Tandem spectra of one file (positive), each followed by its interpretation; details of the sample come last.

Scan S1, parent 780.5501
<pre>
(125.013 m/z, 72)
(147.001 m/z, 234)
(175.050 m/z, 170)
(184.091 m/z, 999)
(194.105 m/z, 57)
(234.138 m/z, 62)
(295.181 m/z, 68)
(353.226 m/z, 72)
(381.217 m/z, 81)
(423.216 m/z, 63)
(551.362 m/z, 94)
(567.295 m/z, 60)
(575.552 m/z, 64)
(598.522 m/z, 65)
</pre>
Tentative composition C44H79NO8P+. A better scan would help confirm this. Some main peaks are unassigned, so the spectrum may be mixed. It comes off at 716 s.

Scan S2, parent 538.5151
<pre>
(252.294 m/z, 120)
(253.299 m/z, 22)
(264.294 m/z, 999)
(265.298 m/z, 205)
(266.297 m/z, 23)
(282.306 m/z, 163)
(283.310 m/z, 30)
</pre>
Composition C34H68NO3+; not identified further. A better scan would help confirm this. Some main peaks are unassigned, so the spectrum may be mixed. It comes off at 717 s.

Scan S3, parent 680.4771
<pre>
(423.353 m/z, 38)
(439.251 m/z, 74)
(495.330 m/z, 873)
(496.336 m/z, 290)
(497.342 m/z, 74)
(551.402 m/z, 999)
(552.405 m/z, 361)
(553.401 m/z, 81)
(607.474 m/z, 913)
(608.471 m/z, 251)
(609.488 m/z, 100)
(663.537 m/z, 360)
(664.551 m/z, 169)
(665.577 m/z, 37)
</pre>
Tentative composition C42H67NO4P+. A better scan would help confirm this. It comes off at 720 s.

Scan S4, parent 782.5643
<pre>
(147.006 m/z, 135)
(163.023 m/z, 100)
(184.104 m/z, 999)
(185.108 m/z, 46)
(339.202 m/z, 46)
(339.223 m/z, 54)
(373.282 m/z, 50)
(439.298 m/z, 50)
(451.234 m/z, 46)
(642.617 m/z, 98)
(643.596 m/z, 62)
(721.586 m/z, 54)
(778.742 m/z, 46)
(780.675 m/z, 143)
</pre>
Tentative composition C44H81NO8P+. A better scan would help confirm this. Some main peaks are unassigned, so the spectrum may be mixed. It comes off at 771 s.

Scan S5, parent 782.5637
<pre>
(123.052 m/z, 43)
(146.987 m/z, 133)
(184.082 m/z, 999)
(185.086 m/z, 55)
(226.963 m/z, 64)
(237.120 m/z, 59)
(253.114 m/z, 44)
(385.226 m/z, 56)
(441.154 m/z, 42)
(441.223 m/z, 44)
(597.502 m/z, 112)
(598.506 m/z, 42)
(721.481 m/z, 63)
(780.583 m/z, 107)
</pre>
Tentative composition C44H81NO8P+. A better scan would help confirm this. It comes off at 782 s.

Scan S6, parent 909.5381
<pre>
(146.985 m/z, 53) C4H4O4P+
(283.017 m/z, 999)
(284.032 m/z, 42)
(285.021 m/z, 58)
(341.301 m/z, 60)
(589.761 m/z, 43)
(603.529 m/z, 51)
(627.529 m/z, 113)
(629.545 m/z, 49)
(649.507 m/z, 95)
(650.525 m/z, 62)
(781.561 m/z, 45)
(907.522 m/z, 46)
(909.540 m/z, 247) C47H83NaO13P+ (precursor)
</pre>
Ion C47H83NaO13P+, likely [M+Na]+ of C47H83O13P; structure open. It comes off at 793 s.

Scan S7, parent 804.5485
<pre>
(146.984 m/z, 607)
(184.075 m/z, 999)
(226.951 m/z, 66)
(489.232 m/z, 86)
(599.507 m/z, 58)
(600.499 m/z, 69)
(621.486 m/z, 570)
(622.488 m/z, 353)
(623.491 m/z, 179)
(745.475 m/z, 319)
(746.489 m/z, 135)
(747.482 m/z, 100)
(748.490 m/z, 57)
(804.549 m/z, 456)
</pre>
Composition C44H80NNaO8P+; not identified further. It comes off at 794 s.

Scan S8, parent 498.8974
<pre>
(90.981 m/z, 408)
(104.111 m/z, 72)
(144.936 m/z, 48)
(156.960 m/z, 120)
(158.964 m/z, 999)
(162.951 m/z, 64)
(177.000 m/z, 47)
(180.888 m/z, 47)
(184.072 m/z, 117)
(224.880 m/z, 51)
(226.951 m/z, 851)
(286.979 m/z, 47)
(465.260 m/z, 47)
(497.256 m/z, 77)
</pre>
Likely salt cluster ion: C7H3O10F6Na6+. It comes off at 796 s.

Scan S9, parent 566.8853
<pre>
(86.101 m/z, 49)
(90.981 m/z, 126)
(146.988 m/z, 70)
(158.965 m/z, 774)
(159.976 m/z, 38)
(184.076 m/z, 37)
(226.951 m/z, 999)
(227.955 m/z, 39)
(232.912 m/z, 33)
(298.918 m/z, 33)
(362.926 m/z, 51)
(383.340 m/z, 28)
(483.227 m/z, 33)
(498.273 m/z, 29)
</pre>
Likely inorganic or metal-containing ion. It comes off at 796 s.

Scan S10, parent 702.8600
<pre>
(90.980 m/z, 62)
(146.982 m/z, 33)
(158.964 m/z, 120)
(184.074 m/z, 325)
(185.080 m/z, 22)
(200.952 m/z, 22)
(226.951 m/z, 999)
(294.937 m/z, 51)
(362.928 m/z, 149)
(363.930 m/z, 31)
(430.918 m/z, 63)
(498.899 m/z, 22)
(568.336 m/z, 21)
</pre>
Likely salt cluster ion: C10H6O16F6Na9+. A better scan would help confirm this. It comes off at 798 s.

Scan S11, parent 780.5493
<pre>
(86.102 m/z, 73)
(146.982 m/z, 247)
(158.967 m/z, 75)
(184.074 m/z, 999)
(185.078 m/z, 108)
(200.952 m/z, 39)
(226.946 m/z, 144)
(263.233 m/z, 29)
(306.892 m/z, 53)
(465.229 m/z, 36)
(597.481 m/z, 106)
(598.474 m/z, 38)
(721.481 m/z, 94) C41H70O8P+ (C3H9N lost)
(722.472 m/z, 40)
</pre>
Ion C44H79NO8P+, likely [M+H]+ of C44H78NO8P; structure open. A better scan would help confirm this. It comes off at 800 s.

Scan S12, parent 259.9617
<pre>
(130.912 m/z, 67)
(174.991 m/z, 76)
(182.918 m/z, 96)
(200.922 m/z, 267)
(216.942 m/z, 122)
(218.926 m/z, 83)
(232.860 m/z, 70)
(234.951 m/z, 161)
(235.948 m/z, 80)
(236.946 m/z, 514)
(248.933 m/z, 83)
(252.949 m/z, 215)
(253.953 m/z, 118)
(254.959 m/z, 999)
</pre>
Likely inorganic or metal-containing ion. It comes off at 830 s.

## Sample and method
Source: Mus musculus
Acquired on: maXis 4G
Treatment: PLT bile acid gavage
Extract: methanol-water (7:3)
Material: colon
Data set: Bile acids gavage experiment
Tags: bile acids, mice
MassIVE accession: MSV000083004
